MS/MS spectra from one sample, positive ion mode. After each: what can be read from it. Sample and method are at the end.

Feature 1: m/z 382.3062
91.052 4
109.099 9
118.924 5
121.098 4 C4H13N2O2+
127.053 4
144.077 100 C5H10N3O2+
244.953 7
260.937 4
282.273 9
303.221 5
322.118 5
337.206 5
341.210 8
351.109 5
356.148 4
358.052 6
359.230 14
365.176 7
365.963 7
376.459 6
379.199 6
382.309 33 precursor
Annotation: Ion formula probably C21H40N3O3+. Confidence 0.58. RT = 358 s.
Candidates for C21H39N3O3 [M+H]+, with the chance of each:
  12% N-(3-ethoxy-5-oxo-4H-pyrazol-1-yl)-2-hexyldecanamide, CCCCCCCCC(CCCCCC)C(=O)NN1N=C(OCC)CC1=O
  88% something else

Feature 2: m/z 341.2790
113.070 7 C5H9N2O+
114.056 29 C5H8NO2+
125.098 6
131.082 100 C5H11N2O2+
132.081 8 C9H10N+
132.100 6
143.086 7
172.019 9
174.142 7
180.928 9
185.041 9
220.880 5
239.000 6
252.966 7
267.178 7
277.000 5
301.131 7
303.077 5
317.184 7
323.258 5
331.714 6
339.344 6
Annotation: C19H37N2O3+; most likely C19H36N2O3 as [M+H]+. No structure assigned. A better scan would help confirm this. Confidence 0.75. RT = 363 s

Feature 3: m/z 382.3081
87.099 10
97.057 8
109.101 8 C8H13+
127.047 52
144.076 100 C5H10N3O2+
195.061 8
205.090 8
245.065 7
246.902 7
276.995 6
292.958 9
295.200 7 C16H27N2O3+
299.008 9
313.245 6
341.219 22
353.183 7
359.069 9
359.228 21
360.137 7
361.019 7
369.701 9
382.307 30 precursor
Annotation: Ion formula probably C21H40N3O3+. A better scan would help confirm this. Confidence 0.79. RT = 360 s
